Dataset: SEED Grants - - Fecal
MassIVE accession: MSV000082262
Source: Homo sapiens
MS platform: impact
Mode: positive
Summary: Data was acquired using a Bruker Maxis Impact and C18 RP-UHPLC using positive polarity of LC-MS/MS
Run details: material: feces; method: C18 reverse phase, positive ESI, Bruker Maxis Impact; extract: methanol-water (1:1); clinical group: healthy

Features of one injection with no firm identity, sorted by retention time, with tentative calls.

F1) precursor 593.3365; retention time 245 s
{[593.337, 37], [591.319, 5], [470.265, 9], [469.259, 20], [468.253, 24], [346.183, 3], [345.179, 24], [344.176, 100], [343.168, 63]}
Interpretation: Ion C33H45N4O6+, likely [M+H]+ of C33H44N4O6; structure open. Class: Tetrapyrroles and derivatives. (p = 0.88).
Peak formulas, by exact mass: 344.176 C22H22N3O+; 469.259 C28H37O6+; 593.337 C33H45N4O6+ precursor
Structure candidates for C33H44N4O6 [M+H]+, most likely first: CCC1=C(C)C(=O)NC1CC1=NC(=Cc2[nH]c(CC3NC(=O)C(CC)C3C)c(C)c2CCC(=O)O)C(CCC(=O)O)=C1C (in silico) (12%); CCC=C(C)C(Cc1[nH]c(C=C2N=C(CC3NC(=O)C(C)=C3CC)C(C)=C2CCC(=O)O)c(CCC(=O)O)c1C)NC=O (4%); other (84%)

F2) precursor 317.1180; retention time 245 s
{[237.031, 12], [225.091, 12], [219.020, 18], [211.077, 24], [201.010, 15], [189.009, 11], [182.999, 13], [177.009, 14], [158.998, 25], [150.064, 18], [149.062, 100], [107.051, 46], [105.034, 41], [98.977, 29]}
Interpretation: Ion C15H22ClO5+, likely [M+H]+ of C15H21ClO5; structure open. (p = 0.81).
Peak formulas, by exact mass: 105.034 C7H5O+; 107.051 C7H7O+; 149.062 C9H9O2+; 201.010 C12H6ClO+; 219.020 C12H8ClO2+ (loss of C3H14O3); 225.091 C9H18ClO4+ (loss of C6H4O); 237.031 C12H10ClO3+ (loss of C3H12O2)
Structure candidates for C15H21ClO5 [M+H]+, most likely first: 2-[2-[2-(2-chloroethoxy)ethoxy]ethoxy]ethyl benzoate, O=C(OCCOCCOCCOCCCl)c1ccccc1 (in silico) (13%); other (87%)

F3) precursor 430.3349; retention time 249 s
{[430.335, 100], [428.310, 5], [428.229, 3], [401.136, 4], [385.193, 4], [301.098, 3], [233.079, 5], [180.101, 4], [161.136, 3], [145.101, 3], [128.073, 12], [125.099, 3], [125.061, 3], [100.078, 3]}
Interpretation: Ion formula C27H44NO3+; adduct and structure open. This scan alone may not settle the call.

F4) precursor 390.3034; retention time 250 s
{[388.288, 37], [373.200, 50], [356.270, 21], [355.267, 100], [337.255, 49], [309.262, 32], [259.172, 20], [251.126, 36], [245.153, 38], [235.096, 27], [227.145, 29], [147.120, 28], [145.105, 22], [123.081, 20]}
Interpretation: Tentative composition C24H40NO3+. Class: Steroids and steroid derivatives. (p = 0.80).
Peak formulas, by exact mass: 123.081 C8H11O+; 245.153 C16H21O2+; 259.172 C17H23O2+; 309.262 C23H33+ (loss of CH7NO3); 337.255 C24H33O+ (loss of 2 H2O + NH3); 355.267 C24H35O2+ (loss of H2O + NH3)

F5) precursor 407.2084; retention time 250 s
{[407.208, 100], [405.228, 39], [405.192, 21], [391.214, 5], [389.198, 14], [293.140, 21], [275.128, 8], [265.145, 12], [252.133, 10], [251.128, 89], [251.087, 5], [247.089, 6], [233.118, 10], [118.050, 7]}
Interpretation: Tentative composition C20H32NaO7+. This scan alone may not settle the call. (p = 0.71).
Peak formulas, by exact mass: 233.118 C14H17O3+; 251.087 C11H16NaO5+; 265.145 C15H21O4+; 275.128 C14H20NaO4+; 389.198 C20H30NaO6+ (loss of H2O); 407.208 C20H32NaO7+ precursor

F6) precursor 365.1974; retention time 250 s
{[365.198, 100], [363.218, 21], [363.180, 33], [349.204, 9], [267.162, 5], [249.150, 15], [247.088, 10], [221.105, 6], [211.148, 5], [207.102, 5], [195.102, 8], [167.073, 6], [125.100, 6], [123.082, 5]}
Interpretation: Tentative composition C20H29O6+. This scan alone may not settle the call.

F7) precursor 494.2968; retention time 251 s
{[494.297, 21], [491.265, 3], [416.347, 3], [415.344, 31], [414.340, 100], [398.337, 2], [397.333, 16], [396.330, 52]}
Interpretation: Ion C27H44NO5S+, likely [M+H]+ of C27H43NO5S; structure open. (p = 0.81).
Peak formulas, by exact mass: 396.330 C27H42NO+ (loss of H2O4S); 414.340 C27H44NO2+ (loss of SO3); 494.297 C27H44NO5S+ precursor

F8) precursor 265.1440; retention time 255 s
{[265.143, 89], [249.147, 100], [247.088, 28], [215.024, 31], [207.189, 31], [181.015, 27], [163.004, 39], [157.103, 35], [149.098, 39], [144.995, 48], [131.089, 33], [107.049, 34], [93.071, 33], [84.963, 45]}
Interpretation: Ion formula C15H21O4+; adduct and structure open. Some main peaks are unassigned, so the spectrum may be mixed.

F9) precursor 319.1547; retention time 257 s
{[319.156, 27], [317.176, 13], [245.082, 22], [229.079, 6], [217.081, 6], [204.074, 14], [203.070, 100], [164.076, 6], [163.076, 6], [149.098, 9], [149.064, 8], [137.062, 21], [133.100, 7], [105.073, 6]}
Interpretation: Tentative composition C18H23O5+. (p = 0.56).
Peak formulas, by exact mass: 133.100 C10H13+; 137.062 C8H9O2+; 149.098 C10H13O+; 163.076 C10H11O2+; 203.070 C12H11O3+; 245.082 C14H13O4+ (loss of C4H10O); 319.156 C18H23O5+ precursor

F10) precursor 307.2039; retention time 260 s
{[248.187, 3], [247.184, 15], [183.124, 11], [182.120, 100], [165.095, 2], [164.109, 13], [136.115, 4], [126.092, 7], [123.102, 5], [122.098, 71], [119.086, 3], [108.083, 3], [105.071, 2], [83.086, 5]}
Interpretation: Tentative composition C17H27N2O3+. (p = 0.51).
Peak formulas, by exact mass: 83.086 C6H11+; 122.098 C8H12N+; 126.092 C7H12NO+; 164.109 C10H14NO+; 182.120 C10H16NO2+; 247.184 C15H23N2O+ (loss of C2H4O2)

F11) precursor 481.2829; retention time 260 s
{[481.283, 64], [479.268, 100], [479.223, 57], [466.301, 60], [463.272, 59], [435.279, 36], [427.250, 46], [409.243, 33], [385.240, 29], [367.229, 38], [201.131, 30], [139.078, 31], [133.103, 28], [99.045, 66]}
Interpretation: Precursor loses H2O to 463.272, CH2O2 to 435.279, 3 H2O to 427.250.

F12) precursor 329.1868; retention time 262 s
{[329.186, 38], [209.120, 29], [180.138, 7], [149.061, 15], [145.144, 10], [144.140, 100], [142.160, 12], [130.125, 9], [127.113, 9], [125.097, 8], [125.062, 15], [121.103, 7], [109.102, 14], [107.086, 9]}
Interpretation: Tentative formulas, best first: C19H25N2O3+ (score 0.52, explains 92%). The first would be C19H24N2O3 as [M+H]+. Assuming C19H25N2O3+: assigned ions: 180.138 C11H18NO+, 149.061 C9H9O2+, 144.140 C8H18NO+, 142.160 C9H20N+, 130.125 C7H16NO+, 127.113 C8H15O+, 125.097 C8H13O+, 125.062 C7H9O2+, 121.103 C9H13+, 109.102 C8H13+, 107.086 C8H11+.

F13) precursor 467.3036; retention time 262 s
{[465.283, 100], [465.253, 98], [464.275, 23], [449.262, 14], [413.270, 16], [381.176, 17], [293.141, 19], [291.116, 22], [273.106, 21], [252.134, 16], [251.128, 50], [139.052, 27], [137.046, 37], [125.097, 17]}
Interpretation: Precursor loses 3 H2O to 413.270.

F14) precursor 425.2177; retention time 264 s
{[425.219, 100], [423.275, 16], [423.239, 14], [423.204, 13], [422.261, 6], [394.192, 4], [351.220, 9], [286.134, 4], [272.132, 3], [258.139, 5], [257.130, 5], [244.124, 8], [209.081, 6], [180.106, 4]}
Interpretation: Precursor loses C2H2O3 to 351.220.

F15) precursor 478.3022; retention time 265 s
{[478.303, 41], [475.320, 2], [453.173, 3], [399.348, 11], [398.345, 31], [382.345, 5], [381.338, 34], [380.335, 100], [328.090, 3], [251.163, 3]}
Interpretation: Tentative composition C27H44NO4S+. Class: Steroids and steroid derivatives. (p = 0.63).
Peak formulas, by exact mass: 380.335 C27H42N+ (loss of H2O4S); 382.345 C27H44N+ (loss of O4S); 398.345 C27H44NO+ (loss of SO3); 478.303 C27H44NO4S+ precursor

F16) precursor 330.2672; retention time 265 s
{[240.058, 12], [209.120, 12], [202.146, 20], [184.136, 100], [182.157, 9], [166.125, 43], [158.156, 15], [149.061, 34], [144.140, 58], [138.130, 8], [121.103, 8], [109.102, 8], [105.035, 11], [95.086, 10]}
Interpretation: Tentative composition C18H36NO4+. This scan alone may not settle the call. (p = 0.87).
Peak formulas, by exact mass: 95.086 C7H11+; 105.035 C7H5O+; 109.102 C8H13+; 121.103 C9H13+; 138.130 C9H16N+; 144.140 C8H18NO+; 149.061 C9H9O2+; 158.156 C9H20NO+; 166.125 C10H16NO+; 184.136 C10H18NO2+; 202.146 C10H20NO3+

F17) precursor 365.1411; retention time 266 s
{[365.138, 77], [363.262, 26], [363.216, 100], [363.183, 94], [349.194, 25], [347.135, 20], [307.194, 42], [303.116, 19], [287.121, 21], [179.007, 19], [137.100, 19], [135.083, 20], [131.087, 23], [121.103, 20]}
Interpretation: Tentative composition C20H22NaO5+. This ion alone may not settle the call.

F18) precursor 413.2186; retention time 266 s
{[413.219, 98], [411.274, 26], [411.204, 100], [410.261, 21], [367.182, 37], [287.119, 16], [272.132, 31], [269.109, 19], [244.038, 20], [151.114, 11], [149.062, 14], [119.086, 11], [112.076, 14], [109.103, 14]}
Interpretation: Tentative composition C19H34NaO8+. This ion alone may not settle the call. Some main peaks are unassigned, so the spectrum may be mixed.

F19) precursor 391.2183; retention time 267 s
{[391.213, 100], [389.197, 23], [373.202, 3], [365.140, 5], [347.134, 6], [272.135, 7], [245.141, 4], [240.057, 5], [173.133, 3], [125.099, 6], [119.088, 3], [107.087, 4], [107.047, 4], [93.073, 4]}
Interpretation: Fragments with one fitting formula: 107.087 C8H11+.

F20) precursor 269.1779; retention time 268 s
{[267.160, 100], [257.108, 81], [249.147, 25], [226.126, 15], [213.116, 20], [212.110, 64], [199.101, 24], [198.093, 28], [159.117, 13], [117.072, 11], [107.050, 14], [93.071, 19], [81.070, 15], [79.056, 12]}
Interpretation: Tentative composition C15H25O4+. This scan alone may not settle the call.

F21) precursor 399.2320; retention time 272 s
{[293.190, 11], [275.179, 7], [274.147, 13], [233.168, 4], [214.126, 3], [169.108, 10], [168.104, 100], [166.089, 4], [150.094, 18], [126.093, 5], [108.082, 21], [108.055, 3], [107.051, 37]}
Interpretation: Ion C23H31N2O4+, likely [M+H]+ of C23H30N2O4; structure open. Some main peaks are unassigned, so the spectrum may be mixed.

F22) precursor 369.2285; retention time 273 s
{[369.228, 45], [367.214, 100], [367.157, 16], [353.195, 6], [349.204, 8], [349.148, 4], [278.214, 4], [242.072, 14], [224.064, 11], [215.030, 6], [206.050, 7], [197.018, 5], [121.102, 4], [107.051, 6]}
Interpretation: Tentative composition C18H34NaO6+. This ion alone may not settle the call. Some main peaks are unassigned, so the spectrum may be mixed.

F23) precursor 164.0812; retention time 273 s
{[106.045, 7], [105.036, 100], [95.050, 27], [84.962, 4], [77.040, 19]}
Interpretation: Tentative composition C8H10N3O+. Some main peaks are unassigned, so the spectrum may be mixed.

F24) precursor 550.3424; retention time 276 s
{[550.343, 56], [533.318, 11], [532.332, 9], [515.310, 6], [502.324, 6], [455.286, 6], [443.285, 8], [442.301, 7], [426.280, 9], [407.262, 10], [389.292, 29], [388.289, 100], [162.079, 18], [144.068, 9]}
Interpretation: Precursor loses NH3 to 533.318, C6H10O5 to 388.289. Tentative formulas, best first: C36H44N3O2+ (score 0.41, explains 96%).

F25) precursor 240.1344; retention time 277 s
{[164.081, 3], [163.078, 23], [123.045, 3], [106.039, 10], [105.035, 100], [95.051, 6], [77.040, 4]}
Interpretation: Tentative formulas, best first: C11H18N3O3+ (score 0.66, explains 78%). The first would be C11H17N3O3 as [M+H]+. Assuming C11H18N3O3+: fragments: 105.035 C7H5O+, 95.051 C6H7O+.

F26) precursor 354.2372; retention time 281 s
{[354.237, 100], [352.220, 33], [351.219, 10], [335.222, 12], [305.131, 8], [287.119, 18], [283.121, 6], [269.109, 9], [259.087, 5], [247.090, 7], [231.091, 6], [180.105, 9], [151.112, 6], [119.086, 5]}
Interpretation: Not annotated.

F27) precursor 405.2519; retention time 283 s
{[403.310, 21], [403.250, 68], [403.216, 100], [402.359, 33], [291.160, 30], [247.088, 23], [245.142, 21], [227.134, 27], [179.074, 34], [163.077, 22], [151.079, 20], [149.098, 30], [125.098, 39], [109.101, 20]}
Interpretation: Ion formula C20H37O8+; adduct and structure open. This scan alone may not settle the call. Some main peaks are unassigned, so the spectrum may be mixed.

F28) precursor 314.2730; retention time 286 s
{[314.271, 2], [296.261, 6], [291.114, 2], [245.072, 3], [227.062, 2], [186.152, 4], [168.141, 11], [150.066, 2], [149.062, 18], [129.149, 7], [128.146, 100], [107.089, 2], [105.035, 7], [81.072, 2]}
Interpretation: Tentative composition C18H36NO3+. (p = 0.80).
Peak formulas, by exact mass: 105.035 C7H5O+; 128.146 C8H18N+; 296.261 C18H34NO2+ (loss of H2O); 314.271 C18H36NO3+ precursor

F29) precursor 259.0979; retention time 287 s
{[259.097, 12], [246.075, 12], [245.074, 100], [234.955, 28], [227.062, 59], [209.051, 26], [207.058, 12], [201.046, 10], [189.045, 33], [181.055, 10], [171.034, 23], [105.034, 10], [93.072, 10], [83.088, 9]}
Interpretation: Probably not a sample metabolite as such: iron adduct ion, FeC9H24O3Na+. This scan alone may not settle the call. (p = 0.82)
